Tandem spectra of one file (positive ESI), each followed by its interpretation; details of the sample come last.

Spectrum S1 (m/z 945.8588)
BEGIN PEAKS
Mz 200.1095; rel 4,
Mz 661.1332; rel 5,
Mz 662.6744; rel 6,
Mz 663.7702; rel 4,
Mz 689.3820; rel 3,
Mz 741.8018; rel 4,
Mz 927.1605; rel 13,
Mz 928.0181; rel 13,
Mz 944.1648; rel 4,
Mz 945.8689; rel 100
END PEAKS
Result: Ion formula probably C59H113N2O6+. This ion alone may not settle the call. RT = 71.5 min

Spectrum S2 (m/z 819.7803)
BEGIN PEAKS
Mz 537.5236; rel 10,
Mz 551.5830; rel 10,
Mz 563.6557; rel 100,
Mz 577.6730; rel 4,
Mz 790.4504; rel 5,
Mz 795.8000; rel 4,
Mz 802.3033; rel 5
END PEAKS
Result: Ion formula probably C53H103O5+. RT = 71.9 min

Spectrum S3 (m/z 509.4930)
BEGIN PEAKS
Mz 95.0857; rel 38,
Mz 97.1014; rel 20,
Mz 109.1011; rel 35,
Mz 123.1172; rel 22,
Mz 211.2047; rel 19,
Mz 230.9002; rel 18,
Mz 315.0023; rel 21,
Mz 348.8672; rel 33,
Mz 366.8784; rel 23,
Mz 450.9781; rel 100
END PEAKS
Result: Ion formula probably C33H65O3+. This scan alone may not settle the call. RT = 70.6 min

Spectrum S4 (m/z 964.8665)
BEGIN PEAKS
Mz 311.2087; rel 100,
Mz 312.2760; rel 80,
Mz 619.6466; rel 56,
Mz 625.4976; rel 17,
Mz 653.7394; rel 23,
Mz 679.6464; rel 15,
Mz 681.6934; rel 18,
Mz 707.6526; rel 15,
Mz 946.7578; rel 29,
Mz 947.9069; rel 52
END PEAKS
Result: Ion formula probably C63H114NO5+. This scan alone may not settle the call. RT = 72.3 min

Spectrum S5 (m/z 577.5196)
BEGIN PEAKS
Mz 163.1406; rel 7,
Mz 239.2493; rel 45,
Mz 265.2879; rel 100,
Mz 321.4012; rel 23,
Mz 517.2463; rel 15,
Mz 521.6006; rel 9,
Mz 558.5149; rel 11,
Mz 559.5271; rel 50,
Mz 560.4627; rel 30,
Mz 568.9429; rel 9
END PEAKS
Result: Ion formula probably C37H69O4+. RT = 71.8 min

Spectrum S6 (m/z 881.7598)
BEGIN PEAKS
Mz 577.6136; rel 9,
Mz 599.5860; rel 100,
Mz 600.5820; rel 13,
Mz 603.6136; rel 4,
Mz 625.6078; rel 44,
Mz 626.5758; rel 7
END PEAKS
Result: Ion formula probably C57H101O6+. This scan alone may not settle the call. RT = 70.8 min

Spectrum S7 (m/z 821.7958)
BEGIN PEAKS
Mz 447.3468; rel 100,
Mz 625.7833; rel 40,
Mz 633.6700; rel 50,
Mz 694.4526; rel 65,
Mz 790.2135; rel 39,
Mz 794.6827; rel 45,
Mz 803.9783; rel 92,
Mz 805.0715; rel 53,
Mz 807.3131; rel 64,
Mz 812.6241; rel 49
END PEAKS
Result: Ion formula probably C53H105O5+. This ion alone may not settle the call. RT = 72.7 min

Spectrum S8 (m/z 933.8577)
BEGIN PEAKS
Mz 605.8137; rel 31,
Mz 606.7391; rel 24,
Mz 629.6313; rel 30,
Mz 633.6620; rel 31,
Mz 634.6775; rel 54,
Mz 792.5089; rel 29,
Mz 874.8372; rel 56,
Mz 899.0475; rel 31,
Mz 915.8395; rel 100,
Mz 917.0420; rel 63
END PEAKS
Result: Ion formula probably C58H113N2O6+. This ion alone may not settle the call. RT = 71.6 min

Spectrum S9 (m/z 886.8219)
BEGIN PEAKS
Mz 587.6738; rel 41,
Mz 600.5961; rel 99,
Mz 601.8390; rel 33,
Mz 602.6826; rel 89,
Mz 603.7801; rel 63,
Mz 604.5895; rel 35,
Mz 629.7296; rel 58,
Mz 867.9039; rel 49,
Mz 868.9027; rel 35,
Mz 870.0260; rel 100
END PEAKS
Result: Ion formula probably C57H108NO5+. This ion alone may not settle the call. RT = 71.5 min

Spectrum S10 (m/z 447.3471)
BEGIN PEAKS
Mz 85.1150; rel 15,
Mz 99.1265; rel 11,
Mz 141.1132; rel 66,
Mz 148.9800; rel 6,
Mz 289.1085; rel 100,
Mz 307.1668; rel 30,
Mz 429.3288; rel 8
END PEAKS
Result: Ion formula probably C28H47O4+. This scan alone may not settle the call. Some main peaks are unassigned, so the spectrum may be mixed. RT = 72.7 min

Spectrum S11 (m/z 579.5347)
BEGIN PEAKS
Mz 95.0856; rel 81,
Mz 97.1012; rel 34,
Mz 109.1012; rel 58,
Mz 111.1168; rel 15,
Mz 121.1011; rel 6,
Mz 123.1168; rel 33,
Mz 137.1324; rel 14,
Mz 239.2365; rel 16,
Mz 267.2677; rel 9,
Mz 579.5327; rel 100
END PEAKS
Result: Ion formula probably C37H71O4+. RT = 71.6 min.
Peak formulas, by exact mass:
- 95.0856 = C7H11+
- 97.1012 = C7H13+
- 109.1012 = C8H13+
- 111.1168 = C8H15+
- 121.1011 = C9H13+
- 123.1168 = C9H15+
- 137.1324 = C10H17+
- 239.2365 = C16H31O+
- 267.2677 = C18H35O+
- 579.5327 = precursor

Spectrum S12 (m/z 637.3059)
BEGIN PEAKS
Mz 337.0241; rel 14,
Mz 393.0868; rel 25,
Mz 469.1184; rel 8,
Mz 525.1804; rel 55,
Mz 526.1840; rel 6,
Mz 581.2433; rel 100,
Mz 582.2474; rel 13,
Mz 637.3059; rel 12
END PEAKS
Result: Ion formula probably C33H51O8P2+. Estimated probability 0.58. RT = 71.8 min.
Chance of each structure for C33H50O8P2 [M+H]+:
- CC(C)(C)c1ccc(OP2(=O)OCC3(CO2)COP(=O)(Oc2ccc(C(C)(C)C)cc2C(C)(C)C)OC3)c(C(C)(C)C)c1: 29%
- not listed: 71%
Peak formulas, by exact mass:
- 337.0241 = C11H15O8P2+
- 393.0868 = C15H23O8P2+
- 469.1184 = C21H27O8P2+
- 525.1804 = C25H35O8P2+
- 581.2433 = C29H43O8P2+ (loss of C4H8)
- 637.3059 = precursor

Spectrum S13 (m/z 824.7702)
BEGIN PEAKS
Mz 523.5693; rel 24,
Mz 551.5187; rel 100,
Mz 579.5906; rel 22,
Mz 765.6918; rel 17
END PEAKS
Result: Ion formula probably C51H102NO6+. Some main peaks are unassigned, so the spectrum may be mixed. RT = 70.9 min

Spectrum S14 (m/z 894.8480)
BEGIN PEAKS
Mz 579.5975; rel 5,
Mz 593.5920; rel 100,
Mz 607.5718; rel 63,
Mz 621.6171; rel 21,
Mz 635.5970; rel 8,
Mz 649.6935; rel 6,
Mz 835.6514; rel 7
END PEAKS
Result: Ion formula probably C56H112NO6+. RT = 72.4 min

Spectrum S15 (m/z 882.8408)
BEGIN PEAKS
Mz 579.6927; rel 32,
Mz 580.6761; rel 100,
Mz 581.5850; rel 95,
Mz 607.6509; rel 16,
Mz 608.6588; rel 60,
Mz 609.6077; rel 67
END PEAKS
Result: The ion is C55H110NO6+. The selected precursor is its M+2 isotope peak. RT = 72.1 min

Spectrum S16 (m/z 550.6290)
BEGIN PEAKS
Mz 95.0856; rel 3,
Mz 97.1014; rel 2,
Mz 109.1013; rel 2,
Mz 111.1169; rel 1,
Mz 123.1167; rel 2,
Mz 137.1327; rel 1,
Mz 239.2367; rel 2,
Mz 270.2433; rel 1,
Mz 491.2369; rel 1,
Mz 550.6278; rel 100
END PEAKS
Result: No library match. No formula scored well. Low-mass fragments fit 137.1327 C10H17+, 123.1167 C9H15+, 111.1169 C8H15+, 109.1013 C8H13+, 97.1014 C7H13+, 95.0856 C7H11+. RT = 70.8 min

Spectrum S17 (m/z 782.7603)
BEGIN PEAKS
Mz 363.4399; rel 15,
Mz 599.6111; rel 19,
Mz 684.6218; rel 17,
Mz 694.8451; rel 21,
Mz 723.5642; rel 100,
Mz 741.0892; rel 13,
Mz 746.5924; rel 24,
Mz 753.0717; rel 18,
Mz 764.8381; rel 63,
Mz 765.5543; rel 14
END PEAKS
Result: Ion formula probably C49H100NO5+. This scan alone may not settle the call. RT = 71.2 min

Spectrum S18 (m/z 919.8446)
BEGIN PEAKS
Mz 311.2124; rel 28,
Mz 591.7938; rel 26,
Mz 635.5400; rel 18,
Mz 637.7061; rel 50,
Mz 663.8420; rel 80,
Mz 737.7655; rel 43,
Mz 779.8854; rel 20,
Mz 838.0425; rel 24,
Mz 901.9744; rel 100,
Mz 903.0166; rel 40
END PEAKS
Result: Ion formula probably C57H111N2O6+. This ion alone may not settle the call. RT = 71.5 min

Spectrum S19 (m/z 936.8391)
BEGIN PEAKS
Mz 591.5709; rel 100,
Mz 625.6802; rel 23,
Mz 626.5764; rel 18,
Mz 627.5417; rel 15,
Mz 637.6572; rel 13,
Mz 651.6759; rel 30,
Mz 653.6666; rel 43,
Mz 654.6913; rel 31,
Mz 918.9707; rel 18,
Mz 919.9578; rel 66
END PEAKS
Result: Ion formula probably C61H110NO5+. RT = 71.6 min

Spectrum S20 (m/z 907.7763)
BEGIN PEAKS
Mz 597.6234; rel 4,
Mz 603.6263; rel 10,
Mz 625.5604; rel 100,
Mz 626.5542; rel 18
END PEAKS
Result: Ion formula probably C57H104NaO6+. This ion alone may not settle the call. RT = 70.8 min

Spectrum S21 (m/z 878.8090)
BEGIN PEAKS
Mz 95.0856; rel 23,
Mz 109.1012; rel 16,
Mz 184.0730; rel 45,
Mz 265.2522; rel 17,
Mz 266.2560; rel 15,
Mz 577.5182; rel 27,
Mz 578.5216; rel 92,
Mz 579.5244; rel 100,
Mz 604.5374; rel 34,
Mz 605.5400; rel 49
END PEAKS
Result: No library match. No formula scored well. Low-mass fragments fit 109.1012 C8H13+, 95.0856 C7H11+. RT = 70.6 min

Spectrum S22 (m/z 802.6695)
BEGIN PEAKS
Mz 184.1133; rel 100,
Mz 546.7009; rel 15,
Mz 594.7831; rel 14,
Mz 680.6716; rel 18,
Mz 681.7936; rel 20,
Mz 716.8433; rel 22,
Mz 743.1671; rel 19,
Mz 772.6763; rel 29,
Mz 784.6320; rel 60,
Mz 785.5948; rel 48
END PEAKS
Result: The ion is C46H93NO7P+. This scan alone may not settle the call. RT = 71.9 min

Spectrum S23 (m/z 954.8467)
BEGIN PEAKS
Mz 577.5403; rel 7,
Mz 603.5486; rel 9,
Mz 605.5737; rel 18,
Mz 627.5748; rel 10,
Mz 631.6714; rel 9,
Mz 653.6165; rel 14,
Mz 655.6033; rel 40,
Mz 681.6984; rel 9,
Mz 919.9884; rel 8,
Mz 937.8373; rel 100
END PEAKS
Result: Ion formula probably C61H112NO6+. RT = 71.1 min

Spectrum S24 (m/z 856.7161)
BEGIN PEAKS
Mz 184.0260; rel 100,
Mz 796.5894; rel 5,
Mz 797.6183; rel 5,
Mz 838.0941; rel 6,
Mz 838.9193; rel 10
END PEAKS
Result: Ion formula probably C50H99NO7P+. This scan alone may not settle the call. RT = 71.8 min

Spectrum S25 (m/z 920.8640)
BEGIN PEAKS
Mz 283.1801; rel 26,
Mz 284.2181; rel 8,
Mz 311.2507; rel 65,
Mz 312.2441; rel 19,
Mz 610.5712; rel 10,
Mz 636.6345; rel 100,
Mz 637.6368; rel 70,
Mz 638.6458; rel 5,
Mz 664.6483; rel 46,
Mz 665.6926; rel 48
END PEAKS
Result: Ion formula probably C58H114NO6+. RT = 72.1 min

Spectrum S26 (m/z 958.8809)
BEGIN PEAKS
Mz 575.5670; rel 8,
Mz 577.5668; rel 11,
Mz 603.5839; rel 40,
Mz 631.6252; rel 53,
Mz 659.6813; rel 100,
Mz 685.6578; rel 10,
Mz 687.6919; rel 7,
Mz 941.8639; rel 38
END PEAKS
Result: Ion formula probably C61H116NO6+. RT = 72.0 min

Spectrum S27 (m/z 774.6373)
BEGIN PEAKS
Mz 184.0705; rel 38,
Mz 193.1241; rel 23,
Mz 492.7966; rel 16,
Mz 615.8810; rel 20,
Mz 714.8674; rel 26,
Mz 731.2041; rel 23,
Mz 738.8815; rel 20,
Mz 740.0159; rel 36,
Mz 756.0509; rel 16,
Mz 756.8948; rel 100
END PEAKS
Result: Ion formula probably C44H89NO7P+. RT = 71.6 min

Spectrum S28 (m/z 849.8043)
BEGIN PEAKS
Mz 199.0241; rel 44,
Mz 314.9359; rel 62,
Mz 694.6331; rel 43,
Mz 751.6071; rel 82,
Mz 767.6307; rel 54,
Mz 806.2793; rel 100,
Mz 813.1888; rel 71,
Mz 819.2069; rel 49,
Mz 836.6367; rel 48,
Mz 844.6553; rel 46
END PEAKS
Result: Ion formula probably C53H105N2O5+. This ion alone may not settle the call. RT = 71.4 min

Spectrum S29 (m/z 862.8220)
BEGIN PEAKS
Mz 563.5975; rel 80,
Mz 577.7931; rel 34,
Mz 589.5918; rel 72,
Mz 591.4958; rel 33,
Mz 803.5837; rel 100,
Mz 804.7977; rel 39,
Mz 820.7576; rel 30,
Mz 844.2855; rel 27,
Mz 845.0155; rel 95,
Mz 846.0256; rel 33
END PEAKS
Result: Ion formula probably C55H108NO5+. This ion alone may not settle the call. RT = 71.8 min

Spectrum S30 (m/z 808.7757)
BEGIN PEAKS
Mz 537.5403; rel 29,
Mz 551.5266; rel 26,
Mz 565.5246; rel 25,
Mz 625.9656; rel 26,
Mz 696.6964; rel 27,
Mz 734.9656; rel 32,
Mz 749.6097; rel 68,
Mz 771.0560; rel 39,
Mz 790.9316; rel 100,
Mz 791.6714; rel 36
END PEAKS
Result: Ion formula probably C51H102NO5+. This scan alone may not settle the call. RT = 71.2 min

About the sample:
Organism or sample type: Homo sapiens
Mass spectrometer: LTQ Orbitrap Velos
Strain: Calu-3
Material: cultured lung cells, lipid extract
Method: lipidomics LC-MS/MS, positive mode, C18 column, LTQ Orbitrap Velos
Time: 0 h
Extract: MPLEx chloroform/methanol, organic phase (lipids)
Treatment: mock infection
Study: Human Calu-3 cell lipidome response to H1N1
